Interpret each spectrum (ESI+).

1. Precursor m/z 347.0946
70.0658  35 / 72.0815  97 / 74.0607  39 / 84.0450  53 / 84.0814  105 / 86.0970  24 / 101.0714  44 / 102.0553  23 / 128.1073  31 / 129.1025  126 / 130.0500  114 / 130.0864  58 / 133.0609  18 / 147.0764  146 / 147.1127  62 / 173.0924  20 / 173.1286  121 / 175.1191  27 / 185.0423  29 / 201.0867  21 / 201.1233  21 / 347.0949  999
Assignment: Precursor loses C6H10O5 to 185.0423. Low-mass fragments fit 147.0764 C5H11N2O3+, 130.0864 C6H12NO2+, 130.0500 C5H8NO3+, 129.1025 C6H13N2O+, 84.0814 C5H10N+. Possible markers: 84.0814 (lysine or pipecolate immonium). No confident formula. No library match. Eluted at 100 s.

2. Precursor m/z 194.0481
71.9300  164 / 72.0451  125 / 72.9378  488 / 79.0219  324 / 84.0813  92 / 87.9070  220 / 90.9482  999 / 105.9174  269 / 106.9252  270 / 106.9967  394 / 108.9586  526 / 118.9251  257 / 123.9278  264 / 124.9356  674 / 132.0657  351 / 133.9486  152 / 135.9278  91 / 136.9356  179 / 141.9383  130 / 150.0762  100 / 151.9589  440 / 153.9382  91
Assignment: Low-mass fragments fit 132.0657 C5H10NO3+, 84.0813 C5H10N+. No confident formula. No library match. Eluted at 100 s.

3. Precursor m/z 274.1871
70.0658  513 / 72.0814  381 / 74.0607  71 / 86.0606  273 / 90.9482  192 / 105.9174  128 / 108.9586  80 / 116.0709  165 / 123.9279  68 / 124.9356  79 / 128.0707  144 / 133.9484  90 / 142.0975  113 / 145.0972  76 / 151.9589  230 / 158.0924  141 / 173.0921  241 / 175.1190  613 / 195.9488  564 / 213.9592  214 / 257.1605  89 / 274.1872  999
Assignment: Precursor loses NH3 to 257.1605. Fragment formulas: 175.1190 C6H15N4O2+, 70.0658 C4H8N+. Ion C11H24N5O3+, likely [M+H]+ of C11H23N5O3; structure open. Eluted at 101 s.

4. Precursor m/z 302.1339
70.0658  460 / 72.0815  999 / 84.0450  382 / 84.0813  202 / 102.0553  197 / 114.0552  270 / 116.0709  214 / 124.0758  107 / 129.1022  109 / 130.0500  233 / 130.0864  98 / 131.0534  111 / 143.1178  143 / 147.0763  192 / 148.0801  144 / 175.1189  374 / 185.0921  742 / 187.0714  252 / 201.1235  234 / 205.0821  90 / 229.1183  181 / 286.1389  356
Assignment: Ion C12H20N3O6+, likely [M+H]+ of C12H19N3O6; structure open. Eluted at 102 s.

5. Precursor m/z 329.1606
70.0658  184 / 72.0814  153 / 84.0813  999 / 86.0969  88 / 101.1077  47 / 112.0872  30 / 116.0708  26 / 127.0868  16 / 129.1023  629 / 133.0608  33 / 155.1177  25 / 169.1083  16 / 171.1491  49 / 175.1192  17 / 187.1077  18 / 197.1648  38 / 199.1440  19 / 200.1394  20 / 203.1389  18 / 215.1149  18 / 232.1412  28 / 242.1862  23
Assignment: Low-mass fragments fit 129.1023 C6H13N2O+, 86.0969 C5H12N+, 84.0813 C5H10N+, 72.0814 C4H10N+. Possible markers: 84.0813 (lysine or pipecolate immonium). Formula candidates: C17H21N4O3+ (score 0.56, explains 86%). Top candidate: [M+H]+ of C17H20N4O3. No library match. Eluted at 103 s.

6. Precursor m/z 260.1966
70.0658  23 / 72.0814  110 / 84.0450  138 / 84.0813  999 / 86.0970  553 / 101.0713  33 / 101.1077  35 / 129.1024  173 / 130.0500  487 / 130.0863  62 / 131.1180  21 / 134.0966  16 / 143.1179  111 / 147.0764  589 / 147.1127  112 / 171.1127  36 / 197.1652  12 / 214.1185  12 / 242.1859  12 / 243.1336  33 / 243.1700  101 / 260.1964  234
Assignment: Precursor loses NH3 to 243.1700. [M+H]+ of C12H25N3O3; probably H-Lys-Leu-OH, CC(C)CC(NC(=O)C(N)CCCCN)C(=O)O or a near isomer. Eluted at 103 s.
Possible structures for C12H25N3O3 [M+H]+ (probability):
  Lysyl-Isoleucine, CCC(C)C(NC(=O)C(N)CCCCN)C(=O)O: 9%
  isoleucyl-lysine, CCC(C)C(N)C(=O)NC(CCCCN)C(=O)O: 5%
  H-Lys-Leu-OH, CC(C)CC(NC(=O)C(N)CCCCN)C(=O)O: 5%
  6-amino-2-(2-aminohexanoylamino)hexanoic acid, CCCCC(N)C(=O)NC(CCCCN)C(=O)O: 3%
  none of these: 78%

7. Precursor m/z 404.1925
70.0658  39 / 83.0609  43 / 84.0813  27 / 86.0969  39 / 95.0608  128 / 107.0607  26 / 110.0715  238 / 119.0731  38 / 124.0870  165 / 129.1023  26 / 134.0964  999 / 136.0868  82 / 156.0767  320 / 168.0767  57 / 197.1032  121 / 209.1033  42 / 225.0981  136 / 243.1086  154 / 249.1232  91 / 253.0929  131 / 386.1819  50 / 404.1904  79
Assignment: Peaks explained: 156.0767 C6H10N3O2+, 134.0964 C9H12N+, 110.0715 C5H8N3+. [M+H]+ of C19H25N5O5; a weak lead is CNC(Cc1ccccc1)C(=O)NC(CNC(Cc1c[nH]cn1)C(=O)O)C(=O)O or something close to it. Eluted at 103 s.
Possible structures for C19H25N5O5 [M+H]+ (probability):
  CNC(Cc1ccccc1)C(=O)NC(CNC(Cc1c[nH]cn1)C(=O)O)C(=O)O: 67%
  none of these: 33%

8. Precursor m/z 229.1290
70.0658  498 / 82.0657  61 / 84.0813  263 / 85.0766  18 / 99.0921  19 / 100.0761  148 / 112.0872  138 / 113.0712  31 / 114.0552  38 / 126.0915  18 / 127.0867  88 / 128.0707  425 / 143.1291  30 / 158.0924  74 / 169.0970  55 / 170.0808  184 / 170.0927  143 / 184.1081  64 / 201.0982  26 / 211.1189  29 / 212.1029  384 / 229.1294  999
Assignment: Precursor loses NH3 to 212.1029, CH3NO to 184.1081. Ion C9H17N4O3+, likely [M+H]+ of C9H16N4O3; structure open. Eluted at 103 s.

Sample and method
Sample origin: Streptomyces clavuligerus
Strain: ATCC 27064
Study: Streptomyces clavuligerus Lab
Keywords: Specialized metabolites
MassIVE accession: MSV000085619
